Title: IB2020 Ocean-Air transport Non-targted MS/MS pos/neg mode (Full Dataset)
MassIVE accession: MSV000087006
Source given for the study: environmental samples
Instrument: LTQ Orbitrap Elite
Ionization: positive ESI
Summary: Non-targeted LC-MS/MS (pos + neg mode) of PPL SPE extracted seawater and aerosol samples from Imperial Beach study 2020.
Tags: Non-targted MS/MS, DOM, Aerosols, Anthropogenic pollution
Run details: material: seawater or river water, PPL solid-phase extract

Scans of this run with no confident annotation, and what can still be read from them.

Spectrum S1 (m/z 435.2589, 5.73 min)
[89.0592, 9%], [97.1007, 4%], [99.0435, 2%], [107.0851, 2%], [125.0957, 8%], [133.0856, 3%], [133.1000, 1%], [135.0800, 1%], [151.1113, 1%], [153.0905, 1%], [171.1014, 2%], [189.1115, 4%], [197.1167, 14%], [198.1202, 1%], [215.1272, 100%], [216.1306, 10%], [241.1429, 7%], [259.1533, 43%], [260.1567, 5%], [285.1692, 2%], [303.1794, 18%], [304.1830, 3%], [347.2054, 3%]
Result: Ion C21H39O9+, likely [M+H]+ of C21H38O9; structure open.
Structure candidates for C21H38O9 [M+H]+, most likely first: O=C1CCCCCCCC(=O)OCCOCCOCCOCCOCCOCCO1 (in silico): 0.17; other: 0.83
Fragment ions: 89.0592 = C4H9O2+; 97.1007 = C7H13+; 125.0957 = C8H13O+; 189.1115 = C9H17O4+; 197.1167 = C11H17O3+; 215.1272 = C11H19O4+; 241.1429 = C13H21O4+ loss of C8H18O5; 259.1533 = C13H23O5+ loss of C8H16O4; 303.1794 = C15H27O6+ loss of C6H12O3

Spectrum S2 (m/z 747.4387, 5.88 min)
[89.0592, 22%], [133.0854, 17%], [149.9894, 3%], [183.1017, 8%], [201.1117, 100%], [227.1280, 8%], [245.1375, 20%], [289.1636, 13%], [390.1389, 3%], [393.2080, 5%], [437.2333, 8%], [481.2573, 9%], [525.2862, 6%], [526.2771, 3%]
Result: Tentative composition C34H67O17+.
Structure candidates for C34H66O17 [M+H]+, most likely first: O=C(O)CCCCCCC(=O)OCCOCCOCCOCCOCCOCCOCCOCCOCCOCCOCCOCCOCCO (in silico): 0.13; other: 0.87
Fragment ions: 89.0592 = C4H9O2+; 183.1017 = C10H15O3+; 201.1117 = C10H17O4+; 245.1375 = C12H21O5+; 289.1636 = C14H25O6+

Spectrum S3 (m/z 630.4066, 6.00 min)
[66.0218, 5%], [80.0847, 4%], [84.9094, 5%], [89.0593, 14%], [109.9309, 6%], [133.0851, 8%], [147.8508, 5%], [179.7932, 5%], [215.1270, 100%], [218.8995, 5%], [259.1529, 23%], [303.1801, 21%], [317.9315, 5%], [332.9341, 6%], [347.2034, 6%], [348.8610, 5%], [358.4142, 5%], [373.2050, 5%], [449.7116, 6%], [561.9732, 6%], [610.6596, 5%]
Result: Tentative composition C29H60NO13+. This spectrum alone may not be enough to confirm it.
Fragment ions: 89.0593 = C4H9O2+; 215.1270 = C11H19O4+; 259.1529 = C13H23O5+; 373.2050 = C15H33O10+

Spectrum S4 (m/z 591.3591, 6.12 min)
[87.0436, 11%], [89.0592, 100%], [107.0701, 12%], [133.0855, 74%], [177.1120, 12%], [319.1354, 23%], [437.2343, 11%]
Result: Likely HO-PEG13-OH, OCCOCCOCCOCCOCCOCCOCCOCCOCCOCCOCCOCCOCCO or a close isomer (C26H54O14, [M+H]+).
Structure candidates for C26H54O14 [M+H]+, most likely first: HO-PEG13-OH, OCCOCCOCCOCCOCCOCCOCCOCCOCCOCCOCCOCCOCCO: 0.48; other: 0.52
Fragment ions: 87.0436 = C4H7O2+; 89.0592 = C4H9O2+; 107.0701 = C4H11O3+

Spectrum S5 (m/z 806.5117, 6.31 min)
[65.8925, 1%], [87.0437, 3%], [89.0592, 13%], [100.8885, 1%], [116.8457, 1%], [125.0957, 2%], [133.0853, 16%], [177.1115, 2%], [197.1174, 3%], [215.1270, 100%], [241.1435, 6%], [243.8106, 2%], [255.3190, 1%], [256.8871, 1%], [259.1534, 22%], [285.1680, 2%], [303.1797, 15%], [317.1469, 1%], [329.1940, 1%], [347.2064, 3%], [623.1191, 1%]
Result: Tentative composition C37H76NO17+.
Fragment ions: 89.0592 = C4H9O2+; 215.1270 = C11H19O4+; 259.1534 = C13H23O5+; 303.1797 = C15H27O6+

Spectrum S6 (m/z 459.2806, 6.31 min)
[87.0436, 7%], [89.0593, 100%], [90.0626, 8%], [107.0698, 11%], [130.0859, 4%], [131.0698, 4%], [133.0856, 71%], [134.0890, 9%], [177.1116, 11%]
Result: Likely decaethylene glycol, OCCOCCOCCOCCOCCOCCOCCOCCOCCOCCO (C20H42O11, [M+H]+). Class: Organooxygen compounds.
Structure candidates for C20H42O11 [M+H]+, most likely first: decaethylene glycol, OCCOCCOCCOCCOCCOCCOCCOCCOCCOCCO: 0.71; other: 0.29
Fragment ions: 87.0436 = C4H7O2+; 89.0593 = C4H9O2+ (*CCOCCO); 107.0698 = C4H11O3+ (*OCCOCCO)

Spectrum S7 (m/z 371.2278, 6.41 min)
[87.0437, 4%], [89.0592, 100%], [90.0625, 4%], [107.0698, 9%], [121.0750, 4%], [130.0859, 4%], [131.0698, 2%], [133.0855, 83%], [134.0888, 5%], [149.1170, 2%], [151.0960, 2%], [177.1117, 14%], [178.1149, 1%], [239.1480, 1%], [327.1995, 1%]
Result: [M+H]+ of C16H34O9; best candidate, uncertain: Octaethylene glycol, OCCOCCOCCOCCOCCOCCOCCOCCO.
Structure candidates for C16H34O9 [M+H]+, most likely first: Octaethylene glycol, OCCOCCOCCOCCOCCOCCOCCOCCO: 0.57; other: 0.43
Fragment ions: 89.0592 = C4H9O2+; 107.0698 = C4H11O3+

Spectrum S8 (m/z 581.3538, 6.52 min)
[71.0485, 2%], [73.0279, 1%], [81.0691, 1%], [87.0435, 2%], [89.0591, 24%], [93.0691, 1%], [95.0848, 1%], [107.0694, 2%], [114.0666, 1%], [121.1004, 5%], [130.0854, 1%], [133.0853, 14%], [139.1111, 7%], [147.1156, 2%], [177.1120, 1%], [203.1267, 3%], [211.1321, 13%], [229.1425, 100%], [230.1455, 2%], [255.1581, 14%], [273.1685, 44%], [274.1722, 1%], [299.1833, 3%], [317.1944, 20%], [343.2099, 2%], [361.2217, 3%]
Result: Tentative composition C28H53O12+.
Fragment ions: 89.0591 = C4H9O2+; 121.1004 = C9H13+; 139.1111 = C9H15O+; 211.1321 = C12H19O3+; 229.1425 = C12H21O4+; 255.1581 = C14H23O4+; 273.1685 = C14H25O5+; 317.1944 = C16H29O6+

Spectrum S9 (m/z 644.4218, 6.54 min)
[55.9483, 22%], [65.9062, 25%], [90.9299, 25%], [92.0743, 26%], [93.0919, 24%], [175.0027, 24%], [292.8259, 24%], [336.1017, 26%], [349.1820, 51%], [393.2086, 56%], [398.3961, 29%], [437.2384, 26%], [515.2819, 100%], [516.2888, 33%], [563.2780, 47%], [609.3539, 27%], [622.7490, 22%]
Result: Composition C30H62NO13+; not identified further. A better scan would help confirm this.

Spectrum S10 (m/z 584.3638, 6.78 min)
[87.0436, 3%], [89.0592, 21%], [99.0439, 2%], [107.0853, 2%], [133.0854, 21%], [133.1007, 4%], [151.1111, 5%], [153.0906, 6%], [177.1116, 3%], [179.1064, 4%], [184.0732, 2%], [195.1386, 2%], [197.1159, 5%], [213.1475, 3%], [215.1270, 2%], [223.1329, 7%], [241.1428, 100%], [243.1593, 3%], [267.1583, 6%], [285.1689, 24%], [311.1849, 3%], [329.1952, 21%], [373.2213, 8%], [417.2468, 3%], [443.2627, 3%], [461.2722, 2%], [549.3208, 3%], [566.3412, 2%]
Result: By mass alone: 153.0906 C9H13O2+, 151.1111 C10H15O+, 89.0592 C4H9O2+. Often a marker: 89.0592 (polyethylene glycol unit); isomers are possible.

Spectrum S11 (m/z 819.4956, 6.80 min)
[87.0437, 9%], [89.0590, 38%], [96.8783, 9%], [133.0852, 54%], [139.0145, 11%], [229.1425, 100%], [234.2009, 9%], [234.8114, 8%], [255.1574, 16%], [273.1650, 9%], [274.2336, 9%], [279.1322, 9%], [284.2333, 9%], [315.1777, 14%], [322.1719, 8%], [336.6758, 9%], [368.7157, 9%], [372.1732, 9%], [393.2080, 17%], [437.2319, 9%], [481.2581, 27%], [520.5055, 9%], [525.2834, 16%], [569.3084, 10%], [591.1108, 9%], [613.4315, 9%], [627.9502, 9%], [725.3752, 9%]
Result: Tentative composition C38H75O18+. This ion alone may not settle the call.
Fragment ions: 87.0437 = C4H7O2+; 89.0590 = C4H9O2+; 229.1425 = C12H21O4+; 255.1574 = C14H23O4+; 437.2319 = C27H33O5+

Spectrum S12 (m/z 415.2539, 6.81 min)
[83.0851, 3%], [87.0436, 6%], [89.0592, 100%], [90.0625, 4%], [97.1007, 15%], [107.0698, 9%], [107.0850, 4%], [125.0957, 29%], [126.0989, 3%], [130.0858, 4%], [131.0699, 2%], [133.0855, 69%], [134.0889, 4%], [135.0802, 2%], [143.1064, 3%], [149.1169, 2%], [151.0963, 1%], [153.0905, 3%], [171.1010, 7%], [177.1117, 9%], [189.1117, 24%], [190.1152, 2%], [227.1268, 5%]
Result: [M+H]+ of C18H38O10; best candidate, uncertain: Nonaethylene glycol, OCCOCCOCCOCCOCCOCCOCCOCCOCCO.
Structure candidates for C18H38O10 [M+H]+, most likely first: Nonaethylene glycol, OCCOCCOCCOCCOCCOCCOCCOCCOCCO: 0.57; other: 0.43
Fragment ions: 87.0436 = C4H7O2+; 89.0592 = C4H9O2+; 97.1007 = C7H13+; 107.0698 = C4H11O3+; 125.0957 = C8H13O+; 171.1010 = C9H15O3+; 189.1117 = C9H17O4+; 227.1268 = C12H19O4+ loss of C6H20O6

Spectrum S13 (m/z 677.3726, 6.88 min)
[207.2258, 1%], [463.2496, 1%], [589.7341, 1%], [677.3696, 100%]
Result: Tentative composition C31H58NaO14+. This ion alone may not settle the call.

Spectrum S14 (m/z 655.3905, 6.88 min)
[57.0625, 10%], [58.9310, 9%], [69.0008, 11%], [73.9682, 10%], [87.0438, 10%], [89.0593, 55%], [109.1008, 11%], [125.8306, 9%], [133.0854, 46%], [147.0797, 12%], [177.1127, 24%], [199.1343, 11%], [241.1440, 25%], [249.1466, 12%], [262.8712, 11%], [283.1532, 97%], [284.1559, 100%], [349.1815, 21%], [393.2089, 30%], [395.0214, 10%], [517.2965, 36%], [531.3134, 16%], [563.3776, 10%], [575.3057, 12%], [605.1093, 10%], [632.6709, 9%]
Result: Tentative composition C31H59O14+. This ion alone may not settle the call.
Fragment ions: 87.0438 = C4H7O2+; 89.0593 = C4H9O2+; 109.1008 = C8H13+; 147.0797 = C10H11O+; 249.1466 = C15H21O3+; 283.1532 = C15H23O5+; 284.1559 = C22H20+•; 563.3776 = C29H55O10+ loss of C2H4O4; 575.3057 = C28H47O12+ loss of C3H12O2

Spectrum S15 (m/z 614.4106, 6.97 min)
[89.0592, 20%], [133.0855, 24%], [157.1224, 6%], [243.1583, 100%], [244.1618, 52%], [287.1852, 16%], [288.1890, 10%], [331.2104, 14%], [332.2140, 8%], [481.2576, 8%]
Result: Ion C29H60NO12+, likely [M+NH4]+ of C29H56O12; structure open.
Fragment ions: 89.0592 = C4H9O2+; 157.1224 = C9H17O2+; 243.1583 = C13H23O4+; 331.2104 = C17H31O6+
